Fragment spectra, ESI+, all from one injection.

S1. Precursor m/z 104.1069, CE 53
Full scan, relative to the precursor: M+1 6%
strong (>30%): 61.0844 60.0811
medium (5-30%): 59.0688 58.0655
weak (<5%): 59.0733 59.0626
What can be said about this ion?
Fragments: 60.0811 C3H10N+, 58.0655 C3H8N+. [M]+ of C5H14NO: Choline, C[N+](C)(C)CCO. Much of the strong signal is not assigned to this ion. tR 8.4 min.

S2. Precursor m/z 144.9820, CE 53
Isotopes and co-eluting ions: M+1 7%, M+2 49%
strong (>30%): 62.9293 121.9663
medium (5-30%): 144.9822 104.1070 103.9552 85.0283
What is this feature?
Reads as inorganic or metal-containing ion. tR 8.4 min.

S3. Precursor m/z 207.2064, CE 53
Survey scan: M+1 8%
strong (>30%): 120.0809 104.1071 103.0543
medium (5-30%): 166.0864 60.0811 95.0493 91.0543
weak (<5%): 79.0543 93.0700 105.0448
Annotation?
Possibly a dimer of the ion at 104.1071. tR 8.5 min.

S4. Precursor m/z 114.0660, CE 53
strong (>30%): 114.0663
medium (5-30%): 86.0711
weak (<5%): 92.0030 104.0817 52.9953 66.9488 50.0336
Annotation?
Best ion formula, uncertain: C4H8N3O+. tR 8.5 min.

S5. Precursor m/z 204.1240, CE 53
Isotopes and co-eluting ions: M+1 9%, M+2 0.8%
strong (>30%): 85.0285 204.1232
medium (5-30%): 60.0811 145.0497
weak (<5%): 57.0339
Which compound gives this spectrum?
No annotation. tR 8.5 min.

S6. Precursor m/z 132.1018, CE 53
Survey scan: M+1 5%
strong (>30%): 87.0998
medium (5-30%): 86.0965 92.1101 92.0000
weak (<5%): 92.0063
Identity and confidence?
Ion C6H14NO2+, likely [M+H]+ of C6H13NO2; structure open. Much of the strong signal is not assigned to this ion. tR 8.5 min.

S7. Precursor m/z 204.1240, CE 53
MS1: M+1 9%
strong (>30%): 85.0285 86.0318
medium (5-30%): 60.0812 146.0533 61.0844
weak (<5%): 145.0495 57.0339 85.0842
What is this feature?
No confident match or formula. tR 8.5 min.

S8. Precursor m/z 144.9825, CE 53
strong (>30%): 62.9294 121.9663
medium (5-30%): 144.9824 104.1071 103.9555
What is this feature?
Reads as inorganic or metal-containing ion. tR 8.5 min.

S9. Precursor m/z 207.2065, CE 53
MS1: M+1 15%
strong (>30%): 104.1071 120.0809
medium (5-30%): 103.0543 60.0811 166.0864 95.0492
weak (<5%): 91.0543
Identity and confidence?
Possibly a dimer of the ion at 104.1071. tR 8.6 min.

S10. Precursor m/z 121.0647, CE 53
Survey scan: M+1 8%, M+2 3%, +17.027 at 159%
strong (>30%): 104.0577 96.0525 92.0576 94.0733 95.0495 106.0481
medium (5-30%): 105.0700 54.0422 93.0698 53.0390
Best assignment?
Main product ions: 95.0495 C6H7O+, 93.0698 C7H9+, 53.0390 C4H5+. The ion is C8H9O+. Much of the strong signal is not assigned to this ion. tR 8.7 min.

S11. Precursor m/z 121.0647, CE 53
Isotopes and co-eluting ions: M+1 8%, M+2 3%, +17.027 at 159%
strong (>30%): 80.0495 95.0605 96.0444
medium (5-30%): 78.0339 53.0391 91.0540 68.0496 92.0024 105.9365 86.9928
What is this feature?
The ion is C8H9O+. This scan alone may not settle the call. Much of the strong signal is not assigned to this ion. tR 8.7 min.

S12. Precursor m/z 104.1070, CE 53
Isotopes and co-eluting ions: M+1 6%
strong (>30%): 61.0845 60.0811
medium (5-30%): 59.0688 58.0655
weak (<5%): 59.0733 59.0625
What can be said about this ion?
Main product ions: 60.0811 C3H10N+, 58.0655 C3H8N+. [M]+ of C5H14NO: Choline, C[N+](C)(C)CCO. Much of the strong signal is not assigned to this ion. tR 8.8 min.

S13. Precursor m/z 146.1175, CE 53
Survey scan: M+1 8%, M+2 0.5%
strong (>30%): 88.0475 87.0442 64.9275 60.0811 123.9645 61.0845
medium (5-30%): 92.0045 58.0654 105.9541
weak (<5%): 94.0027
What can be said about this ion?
Assigned ions: 87.0442 C4H7O2+, 60.0811 C3H10N+, 58.0654 C3H8N+. The ion is C7H16NO2+. Much of the strong signal is not assigned to this ion. tR 8.8 min.

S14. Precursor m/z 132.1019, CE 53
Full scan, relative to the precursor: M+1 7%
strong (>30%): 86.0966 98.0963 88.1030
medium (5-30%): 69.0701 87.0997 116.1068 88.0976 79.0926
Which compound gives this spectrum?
Peaks explained: 86.0966 C5H12N+, 69.0701 C5H9+. Ion C6H14NO2+, likely [M+H]+ of C6H13NO2; structure open. tR 8.8 min.

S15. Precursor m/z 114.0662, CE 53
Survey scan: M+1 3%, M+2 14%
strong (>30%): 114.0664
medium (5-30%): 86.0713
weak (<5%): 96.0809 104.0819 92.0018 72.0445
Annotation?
Fragment formulas: 86.0713 C3H8N3+, 72.0445 C3H6NO+. Ion C4H8N3O+, likely [M+H]+ of C4H7N3O; structure open. tR 8.9 min.

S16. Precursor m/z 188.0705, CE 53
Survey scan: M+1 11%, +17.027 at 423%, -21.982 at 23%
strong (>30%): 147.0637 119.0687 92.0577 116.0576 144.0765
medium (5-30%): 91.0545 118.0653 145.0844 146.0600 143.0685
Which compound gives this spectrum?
Main product ions: 146.0600 C9H8NO+, 118.0653 C8H8N+, 91.0545 C7H7+. The ion is C11H10NO2+. Much of the strong signal is not assigned to this ion. tR 8.9 min.

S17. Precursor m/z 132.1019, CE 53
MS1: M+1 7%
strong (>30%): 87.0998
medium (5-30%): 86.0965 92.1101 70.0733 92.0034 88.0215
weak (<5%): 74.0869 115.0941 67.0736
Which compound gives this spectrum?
Ion C6H14NO2+, likely [M+H]+ of C6H13NO2; structure open. Much of the strong signal is not assigned to this ion. tR 8.9 min.

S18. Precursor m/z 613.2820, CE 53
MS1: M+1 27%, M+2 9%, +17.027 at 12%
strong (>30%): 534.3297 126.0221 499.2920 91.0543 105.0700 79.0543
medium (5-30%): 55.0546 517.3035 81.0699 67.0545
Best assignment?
Unassigned. tR 9.0 min.

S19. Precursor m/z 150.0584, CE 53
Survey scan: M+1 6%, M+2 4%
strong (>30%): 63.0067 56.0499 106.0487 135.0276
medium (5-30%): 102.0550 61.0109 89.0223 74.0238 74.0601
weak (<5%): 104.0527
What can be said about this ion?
Fragment formulas: 102.0550 C4H8NO2+, 74.0238 C2H4NO2+, 61.0109 C2H5S+, 56.0499 C3H6N+. The ion is C5H12NO2S+. Much of the strong signal is not assigned to this ion. tR 9.2 min.

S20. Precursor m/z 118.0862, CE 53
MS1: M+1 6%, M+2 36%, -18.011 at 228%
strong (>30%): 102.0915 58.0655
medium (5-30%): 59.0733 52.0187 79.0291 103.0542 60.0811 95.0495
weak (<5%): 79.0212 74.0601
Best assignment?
Peaks explained: 60.0811 C3H10N+, 58.0655 C3H8N+, 52.0187 C3H2N+. The ion is C5H12NO2+. tR 9.3 min.

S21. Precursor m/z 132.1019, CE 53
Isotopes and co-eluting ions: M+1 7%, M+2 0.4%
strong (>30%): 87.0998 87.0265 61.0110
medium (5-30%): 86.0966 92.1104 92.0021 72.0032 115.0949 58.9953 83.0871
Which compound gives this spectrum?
Ion C6H14NO2+, likely [M+H]+ of C6H13NO2; structure open. Much of the strong signal is not assigned to this ion. tR 9.3 min.

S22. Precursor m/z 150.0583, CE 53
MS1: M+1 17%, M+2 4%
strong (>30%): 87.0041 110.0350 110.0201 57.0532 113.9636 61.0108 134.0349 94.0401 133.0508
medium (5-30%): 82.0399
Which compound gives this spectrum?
Best ion formula, uncertain: C5H12NO2S+. This scan alone may not settle the call. Much of the strong signal is not assigned to this ion. tR 9.4 min.

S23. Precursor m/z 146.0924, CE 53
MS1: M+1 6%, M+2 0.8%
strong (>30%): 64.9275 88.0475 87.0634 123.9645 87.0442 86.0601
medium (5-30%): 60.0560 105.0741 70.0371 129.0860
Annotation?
Fragments: 87.0442 C4H7O2+, 86.0601 C4H8NO+. Ion C5H12N3O2+, likely [M+H]+ of C5H11N3O2; structure open. Much of the strong signal is not assigned to this ion. tR 9.5 min.

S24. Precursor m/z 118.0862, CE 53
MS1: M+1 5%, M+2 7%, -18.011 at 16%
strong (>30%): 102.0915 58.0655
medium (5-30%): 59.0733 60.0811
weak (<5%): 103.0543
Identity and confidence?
Fragments: 60.0811 C3H10N+, 58.0655 C3H8N+. The ion is C5H12NO2+. tR 9.5 min.

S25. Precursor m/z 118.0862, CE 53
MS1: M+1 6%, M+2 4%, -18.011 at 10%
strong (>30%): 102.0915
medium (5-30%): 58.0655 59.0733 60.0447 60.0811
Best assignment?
Fragments: 60.0447 C2H6NO+, 58.0655 C3H8N+. The ion is C5H12NO2+. tR 9.5 min.

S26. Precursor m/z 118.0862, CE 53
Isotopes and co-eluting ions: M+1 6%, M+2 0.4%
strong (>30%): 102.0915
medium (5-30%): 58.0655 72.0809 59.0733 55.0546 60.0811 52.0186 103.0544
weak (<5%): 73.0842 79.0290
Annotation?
Fragments: 72.0809 C4H10N+, 60.0811 C3H10N+, 58.0655 C3H8N+, 55.0546 C4H7+. The ion is C5H12NO2+. tR 9.6 min.

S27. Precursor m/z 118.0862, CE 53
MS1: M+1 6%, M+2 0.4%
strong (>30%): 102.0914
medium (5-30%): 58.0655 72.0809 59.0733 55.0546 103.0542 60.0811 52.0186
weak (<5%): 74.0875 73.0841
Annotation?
Fragment formulas: 72.0809 C4H10N+, 60.0811 C3H10N+, 58.0655 C3H8N+, 55.0546 C4H7+. The ion is C5H12NO2+. tR 9.6 min.

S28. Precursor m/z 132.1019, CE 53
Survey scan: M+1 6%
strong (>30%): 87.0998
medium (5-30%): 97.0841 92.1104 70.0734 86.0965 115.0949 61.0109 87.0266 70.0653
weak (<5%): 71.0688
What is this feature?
Fragments: 86.0965 C5H12N+, 70.0653 C4H8N+. The ion is C6H14NO2+. May be an in-source fragment. Much of the strong signal is not assigned to this ion. tR 9.7 min.

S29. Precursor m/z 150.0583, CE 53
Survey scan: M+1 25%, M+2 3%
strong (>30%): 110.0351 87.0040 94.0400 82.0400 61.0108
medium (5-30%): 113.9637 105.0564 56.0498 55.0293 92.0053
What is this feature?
No confident match or formula. tR 9.7 min.

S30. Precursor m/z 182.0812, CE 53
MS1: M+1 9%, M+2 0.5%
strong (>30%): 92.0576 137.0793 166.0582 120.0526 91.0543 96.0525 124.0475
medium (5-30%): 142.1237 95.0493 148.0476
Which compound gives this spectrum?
Fragment formulas: 95.0493 C6H7O+, 91.0543 C7H7+. The ion is C9H12NO3+. May be an in-source fragment. Much of the strong signal is not assigned to this ion. tR 9.9 min.

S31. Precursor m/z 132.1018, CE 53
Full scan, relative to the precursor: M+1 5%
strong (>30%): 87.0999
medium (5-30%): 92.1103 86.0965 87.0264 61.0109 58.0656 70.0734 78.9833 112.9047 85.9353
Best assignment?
Ion C6H14NO2+, likely [M+H]+ of C6H13NO2; structure open. Much of the strong signal is not assigned to this ion. tR 10.1 min.

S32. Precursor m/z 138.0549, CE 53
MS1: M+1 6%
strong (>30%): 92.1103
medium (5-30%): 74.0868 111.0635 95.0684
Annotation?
Best ion formula, uncertain: C7H8NO2+. Much of the strong signal is not assigned to this ion. tR 10.1 min.

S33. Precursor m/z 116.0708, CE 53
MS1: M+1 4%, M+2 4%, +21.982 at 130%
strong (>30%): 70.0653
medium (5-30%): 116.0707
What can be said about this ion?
The ion is C5H10NO2+. Class: Carboxylic acids and derivatives. This scan alone may not settle the call. tR 10.1 min.
Ranked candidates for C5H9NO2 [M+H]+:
0.31 Proline, O=C(O)C1CCCN1
0.69 none of these

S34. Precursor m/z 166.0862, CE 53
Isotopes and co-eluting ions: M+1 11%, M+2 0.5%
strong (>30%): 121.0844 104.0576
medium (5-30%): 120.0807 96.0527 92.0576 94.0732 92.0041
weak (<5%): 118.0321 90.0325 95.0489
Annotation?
Fragments: 120.0807 C8H10N+, 95.0489 C6H7O+. The ion is C9H12NO2+. Much of the strong signal is not assigned to this ion. tR 10.3 min.

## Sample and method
Acquired on: Thermo Q Exactive Orbitrap
Study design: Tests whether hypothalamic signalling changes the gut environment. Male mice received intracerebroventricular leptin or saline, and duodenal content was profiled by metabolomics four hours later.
Run type: pooled QC
Sample metadata: material: Duodenum; sample source: Quality Control; treatment group: Quality Control
Dataset: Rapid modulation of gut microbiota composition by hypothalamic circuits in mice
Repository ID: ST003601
